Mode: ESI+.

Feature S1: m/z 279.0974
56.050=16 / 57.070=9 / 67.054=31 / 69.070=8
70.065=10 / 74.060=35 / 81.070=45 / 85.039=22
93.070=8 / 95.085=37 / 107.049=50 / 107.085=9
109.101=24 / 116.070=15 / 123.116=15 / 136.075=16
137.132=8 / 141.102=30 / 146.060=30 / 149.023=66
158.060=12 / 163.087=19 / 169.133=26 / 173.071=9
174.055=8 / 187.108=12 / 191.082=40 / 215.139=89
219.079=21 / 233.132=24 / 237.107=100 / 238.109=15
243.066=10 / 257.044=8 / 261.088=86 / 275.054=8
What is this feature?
Mass differences fit H2O to 261.088. Small ions: 141.102 C7H13N2O+, 137.132 C10H17+, 136.075 C8H10NO+, 123.116 C9H15+, 116.070 C5H10NO2+, 109.101 C8H13+, 107.085 C8H11+, 107.049 C7H7O+, 95.085 C7H11+, 93.070 C7H9+, 85.039 C3H5N2O+, 81.070 C6H9+, 74.060 C3H8NO+, 70.065 C4H8N+, 69.070 C5H9+, 67.054 C5H7+, 57.070 C4H9+, 56.050 C3H6N+. Retention 0.6 min.

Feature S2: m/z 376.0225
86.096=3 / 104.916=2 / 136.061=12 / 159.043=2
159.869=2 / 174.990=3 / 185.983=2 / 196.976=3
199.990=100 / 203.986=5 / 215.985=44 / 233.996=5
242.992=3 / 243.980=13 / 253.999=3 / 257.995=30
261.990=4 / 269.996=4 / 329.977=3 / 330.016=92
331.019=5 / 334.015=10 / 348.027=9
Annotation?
Mass differences fit CH2O2 to 330.016, C5H8O4 to 243.980, C6H8O6 to 199.990. Small ions: 136.061 C5H6N5+. Retention 0.4 min.

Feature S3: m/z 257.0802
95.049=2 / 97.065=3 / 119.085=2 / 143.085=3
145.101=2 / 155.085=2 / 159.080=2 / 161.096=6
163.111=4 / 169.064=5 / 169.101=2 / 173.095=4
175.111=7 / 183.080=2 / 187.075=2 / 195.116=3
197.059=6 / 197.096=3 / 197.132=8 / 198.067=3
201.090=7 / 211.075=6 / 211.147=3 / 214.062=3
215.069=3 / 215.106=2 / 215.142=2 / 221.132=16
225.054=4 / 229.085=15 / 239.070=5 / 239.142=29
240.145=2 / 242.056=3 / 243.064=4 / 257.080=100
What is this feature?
The ion is C15H13O4+. Retention 3.8 min.

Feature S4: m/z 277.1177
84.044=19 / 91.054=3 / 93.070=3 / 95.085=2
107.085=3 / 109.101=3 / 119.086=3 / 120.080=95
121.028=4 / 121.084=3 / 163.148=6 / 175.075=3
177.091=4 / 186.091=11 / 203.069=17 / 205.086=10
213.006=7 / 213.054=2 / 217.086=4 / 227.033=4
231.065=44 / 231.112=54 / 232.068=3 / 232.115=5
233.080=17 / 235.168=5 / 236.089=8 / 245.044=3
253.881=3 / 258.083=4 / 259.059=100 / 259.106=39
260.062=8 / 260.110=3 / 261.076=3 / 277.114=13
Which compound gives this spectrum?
The ion is C14H17N2O4+. (p = 0.98). Retention 2.1 min.
Assigned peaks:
  233.080 C13H13O4+ (CH4N2 lost)
  231.112 C13H15N2O2+ (CH2O2 lost)
  231.065 C13H11O4+ (CH6N2 lost)
  205.086 C12H13O3+ (C2H4N2O lost)
  203.069 C12H11O3+ (C2H6N2O lost)
  186.091 C12H12NO+ (C2H5NO3 lost)
  120.080 C8H10N+ (C6H7NO4 lost)
  84.044 C4H6NO+ (C10H11NO3 lost)

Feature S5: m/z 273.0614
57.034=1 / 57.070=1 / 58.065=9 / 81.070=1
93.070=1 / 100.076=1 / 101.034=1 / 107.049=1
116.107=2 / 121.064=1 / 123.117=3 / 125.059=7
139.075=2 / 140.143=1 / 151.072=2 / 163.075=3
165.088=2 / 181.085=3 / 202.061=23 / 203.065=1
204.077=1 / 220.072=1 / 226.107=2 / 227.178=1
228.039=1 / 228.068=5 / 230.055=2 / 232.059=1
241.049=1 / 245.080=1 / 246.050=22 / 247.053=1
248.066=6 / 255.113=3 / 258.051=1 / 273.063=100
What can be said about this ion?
Mass differences fit HCN to 246.050. Small ions: 125.059 C7H9O2+, 100.076 C5H10NO+, 93.070 C7H9+, 81.070 C6H9+, 58.065 C3H8N+. Formula candidates: C12H9N4O4+ (45% of fragment height). Retention 2.6 min.

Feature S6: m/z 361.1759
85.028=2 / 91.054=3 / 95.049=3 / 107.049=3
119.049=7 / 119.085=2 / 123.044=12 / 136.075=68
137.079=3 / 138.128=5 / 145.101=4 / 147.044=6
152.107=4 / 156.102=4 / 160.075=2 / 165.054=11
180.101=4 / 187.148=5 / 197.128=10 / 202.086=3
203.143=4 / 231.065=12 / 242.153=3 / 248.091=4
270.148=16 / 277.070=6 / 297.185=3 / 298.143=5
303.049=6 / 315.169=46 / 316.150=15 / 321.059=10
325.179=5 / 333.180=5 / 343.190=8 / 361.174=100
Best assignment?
Best ion formula, uncertain: C19H25N2O5+. (p = 0.56). Retention 3.7 min.
Assigned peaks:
  361.174 C19H25N2O5+ precursor
  333.180 C18H25N2O4+ (CO lost)
  315.169 C18H23N2O3+ (CH2O2 lost)
  298.143 C18H20NO3+ (CH5NO2 lost)
  270.148 C17H20NO2+ (C2H5NO3 lost)
  248.091 C13H14NO4+ (C6H11NO lost)
  242.153 C16H20NO+ (C3H5NO4 lost)
  231.065 C13H11O4+ (C6H14N2O lost)
  203.143 C14H19O+ (C5H6N2O4 lost)
  202.086 C12H12NO2+ (C7H13NO3 lost)
  197.128 C10H17N2O2+ (C9H8O3 lost)
  187.148 C14H19+ (C5H6N2O5 lost)
  180.101 C10H14NO2+ (C9H11NO3 lost)
  165.054 C9H9O3+ (C10H16N2O2 lost)
  156.102 C8H14NO2+
  152.107 C9H14NO+
  147.044 C9H7O2+
  145.101 C11H13+
  138.128 C9H16N+
  136.075 C8H10NO+
  123.044 C7H7O2+
  119.049 C8H7O+
  107.049 C7H7O+
  95.049 C6H7O+

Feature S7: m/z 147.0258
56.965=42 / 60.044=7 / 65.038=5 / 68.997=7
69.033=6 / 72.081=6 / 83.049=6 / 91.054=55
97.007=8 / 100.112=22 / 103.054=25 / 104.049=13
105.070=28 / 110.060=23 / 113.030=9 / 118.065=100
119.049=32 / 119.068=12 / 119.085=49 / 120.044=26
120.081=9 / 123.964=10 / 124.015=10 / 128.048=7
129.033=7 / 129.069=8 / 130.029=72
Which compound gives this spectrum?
No annotation. Retention 1.3 min.

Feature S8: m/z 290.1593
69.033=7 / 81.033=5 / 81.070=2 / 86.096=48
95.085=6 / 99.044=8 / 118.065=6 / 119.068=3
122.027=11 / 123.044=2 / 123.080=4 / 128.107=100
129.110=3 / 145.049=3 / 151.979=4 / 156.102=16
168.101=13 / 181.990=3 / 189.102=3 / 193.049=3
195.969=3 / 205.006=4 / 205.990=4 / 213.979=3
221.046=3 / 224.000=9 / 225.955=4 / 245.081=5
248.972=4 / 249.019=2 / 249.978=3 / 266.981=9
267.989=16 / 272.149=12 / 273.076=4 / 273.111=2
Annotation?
C13H24NO6+; most likely C13H23NO6 as [M+H]+. No structure assigned. (p = 0.87). Retention 1.6 min.
Assigned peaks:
  272.149 C13H22NO5+ (H2O lost)
  168.101 C9H14NO2+ (C4H10O4 lost)
  156.102 C8H14NO2+ (C5H10O4 lost)
  128.107 C7H14NO+ (C6H10O5 lost)
  123.080 C8H11O+ (C5H13NO5 lost)
  118.065 C8H8N+ (C5H16O6 lost)
  99.044 C5H7O2+ (C8H17NO4 lost)
  95.085 C7H11+ (C6H13NO6 lost)
  86.096 C5H12N+
  81.033 C5H5O+
  69.033 C4H5O+

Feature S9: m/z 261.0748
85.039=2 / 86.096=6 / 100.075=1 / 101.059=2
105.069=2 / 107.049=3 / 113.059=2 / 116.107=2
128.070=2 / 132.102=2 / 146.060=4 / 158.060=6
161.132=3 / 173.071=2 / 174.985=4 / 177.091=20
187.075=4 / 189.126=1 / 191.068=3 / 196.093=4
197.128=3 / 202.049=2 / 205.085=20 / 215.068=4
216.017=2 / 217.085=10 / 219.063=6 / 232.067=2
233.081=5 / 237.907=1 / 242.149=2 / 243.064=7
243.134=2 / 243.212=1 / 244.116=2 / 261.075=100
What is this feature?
Mass differences fit H2O to 243.064, CO to 233.081, CO2 to 217.085, C2H2O3 to 187.075. Small ions: 132.102 C6H14NO2+, 128.070 C6H10NO2+, 116.107 C6H14NO+, 113.059 C6H9O2+, 107.049 C7H7O+, 105.069 C8H9+, 101.059 C5H9O2+, 86.096 C5H12N+, 85.039 C3H5N2O+. Retention 0.5 min.

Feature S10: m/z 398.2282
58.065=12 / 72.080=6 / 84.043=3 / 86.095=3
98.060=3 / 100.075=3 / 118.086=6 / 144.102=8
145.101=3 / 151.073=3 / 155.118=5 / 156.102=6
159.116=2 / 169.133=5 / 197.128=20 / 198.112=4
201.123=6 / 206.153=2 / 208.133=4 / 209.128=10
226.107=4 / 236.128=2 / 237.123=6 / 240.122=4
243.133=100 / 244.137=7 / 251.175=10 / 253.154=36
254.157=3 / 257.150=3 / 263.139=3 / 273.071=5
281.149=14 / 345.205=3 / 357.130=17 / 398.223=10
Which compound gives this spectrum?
Best ion formula, uncertain: C19H32N3O6+. A better scan would help confirm this. (p = 0.77). Retention 3.8 min.
Assigned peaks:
  398.223 C19H32N3O6+ precursor
  281.149 C14H21N2O4+ (C5H11NO2 lost)
  253.154 C13H21N2O3+ (C6H11NO3 lost)
  251.175 C14H23N2O2+ (C5H9NO4 lost)
  243.133 C11H19N2O4+ (C8H13NO2 lost)
  240.122 C12H18NO4+ (C7H14N2O2 lost)
  237.123 C12H17N2O3+ (C7H15NO3 lost)
  226.107 C11H16NO4+ (C8H16N2O2 lost)
  209.128 C11H17N2O2+ (C8H15NO4 lost)
  201.123 C9H17N2O3+ (C10H15NO3 lost)
  197.128 C10H17N2O2+
  169.133 C9H17N2O+
  156.102 C8H14NO2+
  155.118 C8H15N2O+
  144.102 C7H14NO2+
  118.086 C5H12NO2+
  72.080 C4H10N+
  58.065 C3H8N+

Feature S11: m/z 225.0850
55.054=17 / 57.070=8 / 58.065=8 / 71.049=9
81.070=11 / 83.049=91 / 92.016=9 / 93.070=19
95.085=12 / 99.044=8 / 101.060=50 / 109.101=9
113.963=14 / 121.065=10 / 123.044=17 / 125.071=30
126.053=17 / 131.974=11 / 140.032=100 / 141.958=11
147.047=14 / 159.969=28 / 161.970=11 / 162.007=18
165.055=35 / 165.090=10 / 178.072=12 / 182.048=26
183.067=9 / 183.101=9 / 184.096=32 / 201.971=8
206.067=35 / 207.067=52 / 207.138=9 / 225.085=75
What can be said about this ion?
Small ions: 125.071 C6H9N2O+, 123.044 C7H7O2+, 121.065 C8H9O+, 101.060 C5H9O2+, 99.044 C5H7O2+, 95.085 C7H11+, 93.070 C7H9+, 83.049 C5H7O+, 81.070 C6H9+, 71.049 C4H7O+, 58.065 C3H8N+, 57.070 C4H9+, 55.054 C4H7+. Retention 0.4 min.

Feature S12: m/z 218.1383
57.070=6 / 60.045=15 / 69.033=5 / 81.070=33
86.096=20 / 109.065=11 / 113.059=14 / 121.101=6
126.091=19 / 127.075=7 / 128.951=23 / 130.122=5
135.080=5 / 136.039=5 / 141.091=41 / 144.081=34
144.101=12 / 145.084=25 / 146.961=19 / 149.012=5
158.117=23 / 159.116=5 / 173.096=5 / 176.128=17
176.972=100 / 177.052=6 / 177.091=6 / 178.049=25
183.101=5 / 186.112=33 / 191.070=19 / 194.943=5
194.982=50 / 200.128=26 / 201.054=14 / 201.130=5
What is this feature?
The ion is C10H20NO4+. Retention 1.6 min.

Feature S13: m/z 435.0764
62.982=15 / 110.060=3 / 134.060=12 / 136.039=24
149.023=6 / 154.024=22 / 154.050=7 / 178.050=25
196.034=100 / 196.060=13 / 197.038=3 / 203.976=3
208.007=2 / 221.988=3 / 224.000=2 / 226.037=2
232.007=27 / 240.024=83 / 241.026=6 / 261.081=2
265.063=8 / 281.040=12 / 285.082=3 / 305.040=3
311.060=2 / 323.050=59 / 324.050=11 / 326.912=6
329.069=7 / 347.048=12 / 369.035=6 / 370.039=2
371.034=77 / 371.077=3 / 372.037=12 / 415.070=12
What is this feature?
Mass differences fit HF to 415.070. Small ions: 154.050 C7H8NO3+. Retention 1.4 min.

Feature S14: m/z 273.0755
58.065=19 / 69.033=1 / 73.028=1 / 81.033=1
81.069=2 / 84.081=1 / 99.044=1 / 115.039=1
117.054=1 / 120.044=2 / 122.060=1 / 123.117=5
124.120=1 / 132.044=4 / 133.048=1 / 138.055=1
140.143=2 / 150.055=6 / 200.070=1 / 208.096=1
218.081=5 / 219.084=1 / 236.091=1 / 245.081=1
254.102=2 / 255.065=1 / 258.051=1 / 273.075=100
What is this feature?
Best ion formula, uncertain: C15H13O5+. A better scan would help confirm this. Retention 2.2 min.

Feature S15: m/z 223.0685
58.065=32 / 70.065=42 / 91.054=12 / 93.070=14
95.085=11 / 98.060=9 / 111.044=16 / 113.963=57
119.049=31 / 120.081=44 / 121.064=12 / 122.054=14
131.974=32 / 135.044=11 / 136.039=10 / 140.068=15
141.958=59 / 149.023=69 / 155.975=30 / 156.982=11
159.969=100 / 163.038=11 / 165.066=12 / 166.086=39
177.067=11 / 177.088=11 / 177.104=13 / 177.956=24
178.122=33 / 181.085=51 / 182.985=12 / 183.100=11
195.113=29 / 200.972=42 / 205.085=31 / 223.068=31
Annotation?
Best ion formula, uncertain: C8H12N2NaO4+. This ion alone may not settle the call. Much of the strong signal is not assigned to this ion. Retention 0.8 min.

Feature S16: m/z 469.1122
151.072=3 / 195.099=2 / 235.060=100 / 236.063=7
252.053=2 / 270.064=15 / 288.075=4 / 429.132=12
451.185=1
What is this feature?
Best ion formula, uncertain: C24H21O10+. This ion alone may not settle the call. (p = 0.64). Retention 3.1 min.
Assigned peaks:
  235.060 C12H11O5+

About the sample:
Source: Alternaria
Mass spectrometer: Q Exactive
Preparation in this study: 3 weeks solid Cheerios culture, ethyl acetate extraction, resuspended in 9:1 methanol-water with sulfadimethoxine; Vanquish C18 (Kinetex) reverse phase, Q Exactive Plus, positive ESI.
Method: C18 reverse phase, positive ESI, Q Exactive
Extract: ethyl acetate
Material: fungal culture extract
Time: 3 weeks
Data set: Chemical and Genetic Fungal Diversity
